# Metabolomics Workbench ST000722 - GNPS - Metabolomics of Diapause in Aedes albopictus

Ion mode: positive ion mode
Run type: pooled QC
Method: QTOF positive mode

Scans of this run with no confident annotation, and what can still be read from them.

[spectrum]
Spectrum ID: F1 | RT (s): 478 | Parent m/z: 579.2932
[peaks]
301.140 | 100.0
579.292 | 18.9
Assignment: Tentative composition C32H44NaO8+. Estimated probability 0.82.
Peaks:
579.292 C32H44NaO8+ (precursor)
301.140 C16H22NaO4+

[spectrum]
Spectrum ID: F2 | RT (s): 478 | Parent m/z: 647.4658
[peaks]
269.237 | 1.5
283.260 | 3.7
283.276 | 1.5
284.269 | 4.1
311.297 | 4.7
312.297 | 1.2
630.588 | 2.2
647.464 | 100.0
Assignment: Tentative composition C35H68O8P+. A better scan would help confirm this.

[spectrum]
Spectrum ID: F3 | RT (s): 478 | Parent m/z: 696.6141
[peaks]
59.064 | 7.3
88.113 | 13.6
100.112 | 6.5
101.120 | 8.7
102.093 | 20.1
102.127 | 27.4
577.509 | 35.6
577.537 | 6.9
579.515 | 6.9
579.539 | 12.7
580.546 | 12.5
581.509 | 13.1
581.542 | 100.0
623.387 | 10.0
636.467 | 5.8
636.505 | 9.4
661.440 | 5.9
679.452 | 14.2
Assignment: Tentative composition C42H82NO6+.

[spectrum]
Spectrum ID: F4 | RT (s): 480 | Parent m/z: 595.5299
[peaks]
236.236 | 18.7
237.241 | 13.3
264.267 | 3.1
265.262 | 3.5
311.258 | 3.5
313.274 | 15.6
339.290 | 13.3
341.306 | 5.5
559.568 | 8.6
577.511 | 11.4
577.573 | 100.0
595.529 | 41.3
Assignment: Tentative composition C37H71O5+. Much of the strong signal is not assigned to this ion.

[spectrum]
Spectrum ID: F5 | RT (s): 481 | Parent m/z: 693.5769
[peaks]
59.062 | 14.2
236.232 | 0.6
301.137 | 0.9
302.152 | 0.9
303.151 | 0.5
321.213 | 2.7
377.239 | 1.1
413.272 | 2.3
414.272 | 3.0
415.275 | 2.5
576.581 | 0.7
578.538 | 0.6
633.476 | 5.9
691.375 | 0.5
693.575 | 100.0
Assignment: The ion is C41H77N2O6+. Another ion of the same compound would help confirm this.

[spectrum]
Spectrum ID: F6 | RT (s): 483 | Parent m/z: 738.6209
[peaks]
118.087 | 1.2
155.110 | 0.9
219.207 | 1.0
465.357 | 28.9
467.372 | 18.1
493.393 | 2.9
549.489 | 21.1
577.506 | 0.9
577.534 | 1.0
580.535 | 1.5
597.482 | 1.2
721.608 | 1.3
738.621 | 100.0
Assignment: [M+NH4]+ of C44H80O7; a weak lead is CCCCCC=CCC=CCCCCCCCC(=O)OCC(CO)COC(=O)CCCC(=O)OC(CCCCCCCC)CCCCCCCC or something close to it. Estimated probability 0.51.
Peaks:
738.621 C44H84NO7+ (precursor)
549.489 C35H65O4+
467.372 C28H51O5+
465.357 C28H49O5+

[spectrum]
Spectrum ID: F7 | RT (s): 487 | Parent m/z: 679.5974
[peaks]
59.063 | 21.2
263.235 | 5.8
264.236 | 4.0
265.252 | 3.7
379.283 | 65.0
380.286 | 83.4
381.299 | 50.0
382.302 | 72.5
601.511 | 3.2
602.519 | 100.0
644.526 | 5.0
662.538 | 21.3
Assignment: Tentative composition C41H79N2O5+. Another ion of the same compound would help confirm this.

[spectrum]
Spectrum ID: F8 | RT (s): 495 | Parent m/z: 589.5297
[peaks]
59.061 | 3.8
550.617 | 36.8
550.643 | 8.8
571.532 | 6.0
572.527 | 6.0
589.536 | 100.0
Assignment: The ion is C37H69N2O3+. Another ion of the same compound would help confirm this.

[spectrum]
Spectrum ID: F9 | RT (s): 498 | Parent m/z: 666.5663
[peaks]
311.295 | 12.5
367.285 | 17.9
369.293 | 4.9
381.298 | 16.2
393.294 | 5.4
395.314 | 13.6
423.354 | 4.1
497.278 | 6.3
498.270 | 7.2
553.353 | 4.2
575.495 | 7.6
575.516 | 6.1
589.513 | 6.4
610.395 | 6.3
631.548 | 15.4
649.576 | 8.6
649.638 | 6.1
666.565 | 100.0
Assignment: Tentative composition C40H76NO6+.

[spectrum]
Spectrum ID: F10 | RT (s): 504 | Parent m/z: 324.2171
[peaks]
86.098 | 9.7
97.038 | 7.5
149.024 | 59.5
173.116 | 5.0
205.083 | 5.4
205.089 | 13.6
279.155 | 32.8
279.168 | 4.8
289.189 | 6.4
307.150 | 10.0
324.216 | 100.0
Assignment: The ion is C18H30NO4+. A better scan would help confirm this.

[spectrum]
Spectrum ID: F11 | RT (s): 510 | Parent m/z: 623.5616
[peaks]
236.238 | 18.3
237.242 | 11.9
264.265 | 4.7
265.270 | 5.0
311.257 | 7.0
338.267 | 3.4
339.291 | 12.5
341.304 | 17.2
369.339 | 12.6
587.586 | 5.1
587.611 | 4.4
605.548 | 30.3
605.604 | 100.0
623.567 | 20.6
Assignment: The ion is C39H75O5+.

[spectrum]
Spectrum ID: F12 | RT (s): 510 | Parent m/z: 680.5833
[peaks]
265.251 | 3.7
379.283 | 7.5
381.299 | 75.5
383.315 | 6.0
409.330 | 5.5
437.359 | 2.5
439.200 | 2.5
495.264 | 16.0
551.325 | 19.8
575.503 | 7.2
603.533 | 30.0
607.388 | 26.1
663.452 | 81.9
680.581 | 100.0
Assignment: The ion is C41H78NO6+.

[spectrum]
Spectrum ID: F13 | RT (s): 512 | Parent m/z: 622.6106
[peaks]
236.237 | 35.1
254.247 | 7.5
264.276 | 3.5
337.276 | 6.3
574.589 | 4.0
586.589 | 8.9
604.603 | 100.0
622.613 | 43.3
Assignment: Tentatively the lipid Cer 40:1;O2 (C40H79NO3, [M+H]+). Estimated probability 0.55.
Peaks:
622.613 C40H80NO3+ (precursor)
604.603 C40H78NO2+ (H2O lost)
586.589 C40H76NO+ (2 H2O lost)
574.589 C39H76NO+ (CH4O2 lost)
254.247 C16H32NO+
236.237 C16H30N+

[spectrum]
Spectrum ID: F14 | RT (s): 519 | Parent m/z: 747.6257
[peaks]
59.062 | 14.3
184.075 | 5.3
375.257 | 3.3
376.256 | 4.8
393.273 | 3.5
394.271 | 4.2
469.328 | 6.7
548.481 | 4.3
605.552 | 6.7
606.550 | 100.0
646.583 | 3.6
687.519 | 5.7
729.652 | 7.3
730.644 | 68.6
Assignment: Tentative composition C45H83N2O6+. Another ion of the same compound would help confirm this.

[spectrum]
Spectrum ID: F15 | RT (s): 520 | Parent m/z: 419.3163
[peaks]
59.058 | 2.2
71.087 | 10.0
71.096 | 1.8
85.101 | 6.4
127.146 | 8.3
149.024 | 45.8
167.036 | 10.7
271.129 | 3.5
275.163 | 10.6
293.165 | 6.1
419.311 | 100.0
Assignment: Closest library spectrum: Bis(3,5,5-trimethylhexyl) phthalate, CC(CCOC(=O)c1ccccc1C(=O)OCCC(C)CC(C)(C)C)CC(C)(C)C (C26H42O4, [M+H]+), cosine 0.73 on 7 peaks; too weak to name it. Candidate ion formulas, none certain: C26H43O4+ (score 0.50, explains 40%). Fragments with one fitting formula: 85.101 C6H13+.
